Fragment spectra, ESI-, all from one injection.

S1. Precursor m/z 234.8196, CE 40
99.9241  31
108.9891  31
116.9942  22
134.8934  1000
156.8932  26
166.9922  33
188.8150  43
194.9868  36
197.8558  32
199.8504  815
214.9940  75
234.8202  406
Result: Likely inorganic or metal-containing ion. Estimated probability 0.80. Retention 16.5 min.

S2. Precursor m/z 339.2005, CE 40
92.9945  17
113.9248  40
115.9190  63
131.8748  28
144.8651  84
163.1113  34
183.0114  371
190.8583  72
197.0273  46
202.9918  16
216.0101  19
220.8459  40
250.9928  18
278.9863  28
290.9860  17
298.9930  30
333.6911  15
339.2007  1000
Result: Likely formula C19H32O3S ([M-H]-, ion C19H31O3S-). Likely class: Benzene and substituted derivatives. Estimated probability 0.92. Retention 17.3 min.
Possible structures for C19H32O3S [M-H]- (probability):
4-tridecan-3-ylbenzenesulfonic acid, CCCCCCCCCCC(CC)c1ccc(S(=O)(=O)O)cc1, p=7%
4-tridecan-5-ylbenzenesulfonic acid, CCCCCCCCC(CCCC)c1ccc(S(=O)(=O)O)cc1, p=5%
4-tridecan-7-ylbenzenesulfonic acid, CCCCCCC(CCCCCC)c1ccc(S(=O)(=O)O)cc1, p=3%
other, p=85%
Assigned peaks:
183.0114 = C8H7O3S- (C11H24 lost)
197.0273 = C9H9O3S- (C10H22 lost)
339.2007 = C19H31O3S- precursor

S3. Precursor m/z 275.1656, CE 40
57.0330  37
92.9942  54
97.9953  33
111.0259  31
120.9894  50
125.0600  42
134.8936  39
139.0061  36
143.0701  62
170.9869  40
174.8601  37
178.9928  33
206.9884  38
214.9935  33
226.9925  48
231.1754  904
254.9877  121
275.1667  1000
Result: Tentative formulas, best first: C17H23O3- (20% of fragment height). Neutral losses: CO2 to 231.1754. Retention 16.9 min.

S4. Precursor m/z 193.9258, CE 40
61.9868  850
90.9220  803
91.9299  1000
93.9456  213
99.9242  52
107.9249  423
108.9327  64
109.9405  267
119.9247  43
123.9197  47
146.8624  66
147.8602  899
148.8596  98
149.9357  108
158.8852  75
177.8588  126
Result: Likely inorganic or metal-containing ion. Estimated probability 0.80. Retention 16.2 min.

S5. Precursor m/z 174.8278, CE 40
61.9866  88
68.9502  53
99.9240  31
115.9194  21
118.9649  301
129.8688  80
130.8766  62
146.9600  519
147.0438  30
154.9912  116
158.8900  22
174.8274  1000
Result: Likely inorganic or metal-containing ion. Estimated probability 0.80. The spectrum may be mixed. Retention 17.3 min.

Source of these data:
Species: Mus musculus
Mass spectrometer: Thermo Q Exactive Plus Orbitrap
Sample metadata: material: heart; treatment: sham surgery (control); method: negative ion mode, reversed phase C18; genotype: Fgf21 floxed control (wild type); time: 3 days post-surgery; timepoint: 3 Days
Data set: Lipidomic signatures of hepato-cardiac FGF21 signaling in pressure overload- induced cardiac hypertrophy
